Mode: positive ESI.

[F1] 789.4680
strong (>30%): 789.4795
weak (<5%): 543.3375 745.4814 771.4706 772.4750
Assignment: Likely formula C42H70O12 ([M+Na]+, ion C42H70NaO12+). A better scan would help confirm this. tR 202 s.
Candidates for C42H70O12 [M+Na]+, with the chance of each: COC1CC(CC2CCC(C)C(C(C)C(=O)O)O2)OC2(OC(C)(C3CCC(C)(C4OC(C5OC(O)(COC(C)=O)C(C)CC5C)CC4C)O3)CC2C)C1C 10%; COC1CC(C)OC(CCC(C)C(O)C(C)C2OC(=O)C=CC(C)=CC(O)C(OC)CC3C=CCC(CC(OC)C4(CO4)C(OC)CC(OC)C2C)O3)C1 4%; COC1CC(CC(O)CCC(C)C=C(C)C(=O)O)OC2(OC(C)(C3CCC(C)(C4OC(C5OC(O)(COC(C)=O)C(C)CC5C)CC4C)O3)CC2C)C1C (in silico) 3%; not listed 83%
Fragment ions: 543.3375 C25H51O12+; 745.4814 C41H70NaO10+; 771.4706 C42H68NaO11+; 789.4795 C42H70NaO12+ precursor

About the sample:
Species: Antarctic bacteria
Acquired on: Agilent QTOF
Medium: SBD
Treatment: untreated control
Dataset: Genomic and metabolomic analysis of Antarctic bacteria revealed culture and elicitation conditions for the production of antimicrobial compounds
Tags: Metabolome, Antarctic, Bacteria
